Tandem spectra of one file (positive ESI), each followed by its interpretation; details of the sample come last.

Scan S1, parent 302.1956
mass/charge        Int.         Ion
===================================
     62.061           7   C2H8NO+
     81.070           7     C6H9+
    102.091         100  C5H12NO+
    103.095           6
    123.044           4 C7H7O2+ loss of C8H21NO3
    123.117          28 C9H15+ loss of C6H13NO5
    128.107           4 C7H14NO+ loss of C8H14O4
    137.060           4 C8H9O2+ loss of C7H19NO3
    151.039          12 C8H7O3+ loss of C7H21NO2
    302.196          54 C15H28NO5+ (precursor)
Result: [M+H]+ of C15H27NO5; best candidate, uncertain: CC1(C)CC(OC(=O)CCC(=O)O)CC(C)(C)N1CCO. Retention 0.7 min.
Possible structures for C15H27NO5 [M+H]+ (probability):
CC1(C)CC(OC(=O)CCC(=O)O)CC(C)(C)N1CCO, p=0.70
something else, p=0.30

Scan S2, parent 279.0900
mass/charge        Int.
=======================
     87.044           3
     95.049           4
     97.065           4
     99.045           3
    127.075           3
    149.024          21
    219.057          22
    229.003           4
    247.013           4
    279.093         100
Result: Fragments with one fitting formula: 87.044 C4H7O2+. Candidate ion formulas, none certain: C14H16ClN2O2+ (score 0.11, explains 82%). Retention 0.7 min.

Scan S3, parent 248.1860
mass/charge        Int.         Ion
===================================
     85.065          32 C5H9O+ loss of C7H17NO3
    109.065          48 C7H9O+ loss of C5H17NO3
    125.096          24 C8H13O+ loss of C4H13NO3
    127.075          49 C7H11O2+ loss of C5H15NO2
    155.107          77 C9H15O2+ loss of C3H11NO2
    167.107          74 C10H15O2+ loss of C2H11NO2
    185.117         100 C10H17O3+ loss of C2H9NO
    195.101          40
    202.143          23 C10H20NO3+ loss of C2H6O
    215.089          59
Result: Ion formula probably C12H26NO4+. Retention 0.7 min.

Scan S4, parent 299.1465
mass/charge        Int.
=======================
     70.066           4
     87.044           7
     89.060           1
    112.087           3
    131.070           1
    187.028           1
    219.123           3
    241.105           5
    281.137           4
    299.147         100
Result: Neutral losses: H2O to 281.137. Fragments with one fitting formula: 89.060 C4H9O2+, 87.044 C4H7O2+, 70.066 C4H8N+. Retention 0.7 min.

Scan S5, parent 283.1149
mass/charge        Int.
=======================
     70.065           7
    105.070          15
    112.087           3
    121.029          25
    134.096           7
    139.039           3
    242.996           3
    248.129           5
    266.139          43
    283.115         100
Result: Fragments with one fitting formula: 134.096 C9H12N+, 105.070 C8H9+, 70.065 C4H8N+. Retention 0.7 min.

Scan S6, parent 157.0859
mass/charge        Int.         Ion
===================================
     97.008          10
     97.065         100 C6H9O+ loss of C2H4O2
     98.068           8
     99.044           7 C5H7O2+ loss of C3H6O
    106.992          11
    110.060           8
    111.081          27 C7H11O+ loss of CH2O2
    125.003          27
    139.076          32 C8H11O2+ loss of H2O
    157.086          14 C8H13O3+ (precursor)
Result: C8H13O3+; most likely C8H12O3 as [M+H]+. No structure assigned. Retention 0.7 min.
Possible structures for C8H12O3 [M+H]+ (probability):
6-(2-oxopropyl)oxan-2-one, CC(=O)CC1CCCC(=O)O1, p=0.14
5-butanoyloxolan-2-one, CCCC(=O)C1CCC(=O)O1, p=0.08
3-(3-oxobutyl)oxolan-2-one, CC(=O)CCC1CCOC1=O, p=0.04
something else, p=0.74

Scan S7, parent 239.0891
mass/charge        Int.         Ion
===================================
     59.050          16 C3H7O+ loss of C7H9NaO4
     89.060           4 C4H9O2+ loss of C6H7NaO3
     95.049           2 C6H7O+ loss of C4H9NaO4
    105.034          30 C7H5O+ loss of C3H11NaO4
    163.076          25 C10H11O2+ loss of H5NaO3
    164.079           3
    221.080           3 C10H14NaO4+ loss of H2O
    222.113           4
    222.149           4
    239.089         100 C10H16NaO5+ (precursor)
Result: Ion formula probably C10H16NaO5+. This scan alone may not settle the call. Retention 0.7 min.

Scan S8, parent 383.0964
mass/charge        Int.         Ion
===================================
     85.028          20   C4H5O2+
     97.028          11   C5H5O2+
    103.039          43   C4H7O3+
    127.039          43   C6H7O3+
    140.068          33
    145.049          28   C6H9O4+
    157.050          13   C7H9O4+
    185.042          28 C6H10NaO5+ loss of C9H10O5
    353.090          20
    383.094         100 C15H20NaO10+ (precursor)
Result: Ion formula probably C15H20NaO10+. This scan alone may not settle the call. Retention 0.8 min.

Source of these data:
Organism: Homo sapiens
Mass spectrometer: Q Exactive
Sample: time: day 7; method: C18 reverse phase, positive ESI, Q Exactive; extract: ethanol-water (9:1); material: arm skin swab
